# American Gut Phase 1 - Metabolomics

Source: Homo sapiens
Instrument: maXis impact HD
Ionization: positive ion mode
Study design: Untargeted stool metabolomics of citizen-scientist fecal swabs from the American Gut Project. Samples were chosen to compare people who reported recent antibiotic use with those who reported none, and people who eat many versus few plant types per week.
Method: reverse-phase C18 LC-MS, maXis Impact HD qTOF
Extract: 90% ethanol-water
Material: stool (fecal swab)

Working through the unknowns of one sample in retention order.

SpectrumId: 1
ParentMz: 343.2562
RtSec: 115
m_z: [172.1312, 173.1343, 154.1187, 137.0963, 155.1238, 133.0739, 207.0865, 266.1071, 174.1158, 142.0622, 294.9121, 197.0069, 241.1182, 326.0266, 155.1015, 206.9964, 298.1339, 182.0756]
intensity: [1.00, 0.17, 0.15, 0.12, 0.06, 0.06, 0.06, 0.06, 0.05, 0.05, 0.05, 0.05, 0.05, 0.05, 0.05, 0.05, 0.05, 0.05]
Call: The ion at 172.1312 would be the monomer if this is a proton-bound dimer. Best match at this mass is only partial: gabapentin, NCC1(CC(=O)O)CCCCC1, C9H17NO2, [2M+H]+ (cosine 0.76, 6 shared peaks).

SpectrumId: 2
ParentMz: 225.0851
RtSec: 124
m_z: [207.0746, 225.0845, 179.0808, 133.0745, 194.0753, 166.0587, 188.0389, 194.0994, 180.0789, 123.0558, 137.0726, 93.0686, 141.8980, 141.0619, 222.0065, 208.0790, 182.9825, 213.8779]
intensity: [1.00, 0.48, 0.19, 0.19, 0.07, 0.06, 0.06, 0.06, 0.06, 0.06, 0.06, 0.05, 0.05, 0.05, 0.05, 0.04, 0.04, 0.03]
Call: Best ion formula, uncertain: C10H13N2O4+. Another ion of the same compound would help confirm this. Confidence 0.61.
Peak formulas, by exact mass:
225.0845 precursor
207.0746 C10H11N2O3+
179.0808 C9H11N2O2+
133.0745 C8H9N2+
93.0686 C7H9+

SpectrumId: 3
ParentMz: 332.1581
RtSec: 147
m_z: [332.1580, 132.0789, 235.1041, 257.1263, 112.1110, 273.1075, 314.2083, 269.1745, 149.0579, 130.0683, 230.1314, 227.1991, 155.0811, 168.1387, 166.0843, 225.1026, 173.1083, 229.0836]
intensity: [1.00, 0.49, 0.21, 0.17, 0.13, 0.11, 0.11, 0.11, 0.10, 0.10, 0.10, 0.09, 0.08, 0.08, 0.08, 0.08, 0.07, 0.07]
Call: Small ions: 132.0789 C9H10N+, 112.1110 C7H14N+.

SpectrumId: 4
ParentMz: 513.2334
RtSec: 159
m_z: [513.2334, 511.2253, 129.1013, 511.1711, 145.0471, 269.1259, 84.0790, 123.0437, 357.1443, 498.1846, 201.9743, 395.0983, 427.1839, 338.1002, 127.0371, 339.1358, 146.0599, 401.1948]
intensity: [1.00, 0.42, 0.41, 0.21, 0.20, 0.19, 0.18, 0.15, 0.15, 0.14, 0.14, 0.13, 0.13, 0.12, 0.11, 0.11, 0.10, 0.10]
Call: Small ions: 123.0437 C7H7O2+, 84.0790 C5H10N+. Possible markers: 84.0790 (lysine or pipecolate immonium).

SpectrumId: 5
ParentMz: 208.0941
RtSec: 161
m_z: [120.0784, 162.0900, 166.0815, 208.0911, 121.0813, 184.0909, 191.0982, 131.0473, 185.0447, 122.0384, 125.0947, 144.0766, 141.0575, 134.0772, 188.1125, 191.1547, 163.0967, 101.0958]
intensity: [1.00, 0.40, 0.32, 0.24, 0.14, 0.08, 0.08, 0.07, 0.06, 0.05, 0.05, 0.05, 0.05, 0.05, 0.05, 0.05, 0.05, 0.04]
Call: Ion C9H15NNaO3+, likely [M+Na]+ of C9H15NO3; structure open. Confidence 0.73.
Peak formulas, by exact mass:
208.0911 precursor
166.0815 C7H13NNaO2+
144.0766 C8H11NNa+
131.0473 C9H7O+
125.0947 C8H13O+
120.0784 C6H11NNa+
101.0958 C6H13O+

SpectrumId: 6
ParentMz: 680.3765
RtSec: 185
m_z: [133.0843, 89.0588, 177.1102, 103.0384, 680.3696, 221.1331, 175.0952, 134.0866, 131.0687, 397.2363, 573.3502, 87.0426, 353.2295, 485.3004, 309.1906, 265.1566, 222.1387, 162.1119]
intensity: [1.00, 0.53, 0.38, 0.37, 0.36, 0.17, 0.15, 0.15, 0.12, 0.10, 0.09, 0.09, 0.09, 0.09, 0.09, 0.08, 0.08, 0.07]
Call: Small ions: 103.0384 C4H7O3+, 89.0588 C4H9O2+, 87.0426 C4H7O2+. Possible markers: 89.0588 (polyethylene glycol unit). Ranked ion formulas (unconfirmed): C39H54NO9+ (87% of fragment height).

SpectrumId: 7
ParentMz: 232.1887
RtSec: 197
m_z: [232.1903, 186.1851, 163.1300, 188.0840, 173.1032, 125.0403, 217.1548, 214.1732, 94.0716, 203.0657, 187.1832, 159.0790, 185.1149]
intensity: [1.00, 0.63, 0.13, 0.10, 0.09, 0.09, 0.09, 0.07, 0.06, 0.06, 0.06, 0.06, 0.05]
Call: Composition C12H26NO3+; not identified further. This scan alone may not settle the call.

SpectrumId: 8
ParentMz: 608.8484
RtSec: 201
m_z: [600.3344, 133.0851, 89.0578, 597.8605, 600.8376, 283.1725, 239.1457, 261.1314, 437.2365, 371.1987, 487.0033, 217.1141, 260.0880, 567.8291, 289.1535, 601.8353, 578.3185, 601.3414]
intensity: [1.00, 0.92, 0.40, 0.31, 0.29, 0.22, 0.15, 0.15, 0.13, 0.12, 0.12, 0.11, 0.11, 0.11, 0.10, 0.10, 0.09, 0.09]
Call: Small ions: 133.0851 C6H13O3+, 89.0578 C4H9O2+. Possible markers: 133.0851 (polyethylene glycol unit), 89.0578 (polyethylene glycol unit).

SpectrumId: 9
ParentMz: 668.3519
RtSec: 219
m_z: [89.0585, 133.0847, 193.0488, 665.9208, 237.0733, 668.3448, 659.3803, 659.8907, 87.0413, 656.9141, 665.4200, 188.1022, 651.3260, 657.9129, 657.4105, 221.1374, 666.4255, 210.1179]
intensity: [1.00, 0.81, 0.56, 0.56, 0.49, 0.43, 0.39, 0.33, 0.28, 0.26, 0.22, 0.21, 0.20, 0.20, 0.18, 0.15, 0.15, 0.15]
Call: Ion C30H54NO15+, likely [M+NH4]+ of C30H50O15; structure open. Confidence 0.77.
Candidates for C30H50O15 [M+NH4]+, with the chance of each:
13% O=C(O)c1ccccc1C(=O)OCCOCCOCCOCCOCCOCCOCCOCCOCCOCCOCCO (in silico)
3% O=C(OCCOCCOCCOCCOCCO)c1ccccc1C(=O)OCCOCCOCCOCCOCCOCCO (in silico)
84% not listed
Peak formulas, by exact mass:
668.3448 precursor
237.0733 C12H13O5+
221.1374 C10H21O5+
193.0488 C10H9O4+
133.0847 C6H13O3+
89.0585 C4H9O2+

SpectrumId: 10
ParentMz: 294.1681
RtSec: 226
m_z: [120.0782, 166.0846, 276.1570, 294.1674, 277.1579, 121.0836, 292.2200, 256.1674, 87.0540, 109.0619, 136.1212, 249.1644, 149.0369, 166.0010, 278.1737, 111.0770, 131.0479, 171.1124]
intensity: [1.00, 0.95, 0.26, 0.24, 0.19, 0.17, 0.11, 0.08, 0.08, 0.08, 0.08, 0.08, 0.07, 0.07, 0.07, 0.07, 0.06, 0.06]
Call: Best ion formula, uncertain: C16H24NO4+.

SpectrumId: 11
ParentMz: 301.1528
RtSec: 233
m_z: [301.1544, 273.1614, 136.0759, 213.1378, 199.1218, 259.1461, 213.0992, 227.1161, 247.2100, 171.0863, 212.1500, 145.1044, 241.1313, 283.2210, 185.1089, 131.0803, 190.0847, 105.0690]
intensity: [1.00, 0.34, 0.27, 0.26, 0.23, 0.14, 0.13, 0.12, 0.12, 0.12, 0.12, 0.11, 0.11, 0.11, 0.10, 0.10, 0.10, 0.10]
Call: Neutral losses: C2H4O2 to 241.1313. Small ions: 105.0690 C8H9+.

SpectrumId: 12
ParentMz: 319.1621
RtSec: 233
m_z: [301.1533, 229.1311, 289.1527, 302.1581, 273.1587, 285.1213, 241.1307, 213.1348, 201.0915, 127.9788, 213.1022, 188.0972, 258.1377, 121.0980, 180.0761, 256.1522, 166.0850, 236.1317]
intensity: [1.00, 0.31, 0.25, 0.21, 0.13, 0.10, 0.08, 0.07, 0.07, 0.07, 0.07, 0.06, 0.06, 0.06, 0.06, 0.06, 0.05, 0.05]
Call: Ion C17H23N2O4+, likely [M+H]+ of C17H22N2O4; structure open. This scan alone may not settle the call. Confidence 0.85.
Peak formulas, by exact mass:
301.1533 C17H21N2O3+
289.1527 C16H21N2O3+
285.1213 C16H17N2O3+
273.1587 C16H21N2O2+
241.1307 C15H17N2O+
229.1311 C14H17N2O+
166.0850 C9H12NO2+

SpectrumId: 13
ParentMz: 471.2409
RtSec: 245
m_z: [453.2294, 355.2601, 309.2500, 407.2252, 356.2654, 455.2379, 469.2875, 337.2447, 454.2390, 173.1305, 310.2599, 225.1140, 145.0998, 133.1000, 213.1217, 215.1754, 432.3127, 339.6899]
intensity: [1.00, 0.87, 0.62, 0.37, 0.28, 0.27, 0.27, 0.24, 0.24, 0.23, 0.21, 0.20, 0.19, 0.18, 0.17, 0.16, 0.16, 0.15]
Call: Composition C24H39O7S+; not identified further. This scan alone may not settle the call. Some main peaks are unassigned, so the spectrum may be mixed.

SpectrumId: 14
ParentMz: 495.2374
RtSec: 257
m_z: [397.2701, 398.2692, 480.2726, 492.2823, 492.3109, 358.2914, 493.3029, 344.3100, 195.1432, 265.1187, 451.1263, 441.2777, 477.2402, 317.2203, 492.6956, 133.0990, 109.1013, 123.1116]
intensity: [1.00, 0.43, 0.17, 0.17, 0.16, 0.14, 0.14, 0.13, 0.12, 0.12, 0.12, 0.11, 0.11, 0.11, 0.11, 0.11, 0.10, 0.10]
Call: Best ion formula, uncertain: C24H40NaO7S+.

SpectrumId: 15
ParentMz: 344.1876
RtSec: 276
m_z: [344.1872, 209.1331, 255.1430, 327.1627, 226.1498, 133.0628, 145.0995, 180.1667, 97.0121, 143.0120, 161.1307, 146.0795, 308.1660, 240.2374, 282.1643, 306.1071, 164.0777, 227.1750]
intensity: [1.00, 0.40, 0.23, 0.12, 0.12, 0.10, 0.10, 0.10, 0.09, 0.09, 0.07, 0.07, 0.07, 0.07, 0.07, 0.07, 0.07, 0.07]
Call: Neutral losses: 2 H2O to 308.1660. Small ions: 161.1307 C12H17+, 146.0795 C6H12NO3+, 145.0995 C11H13+.
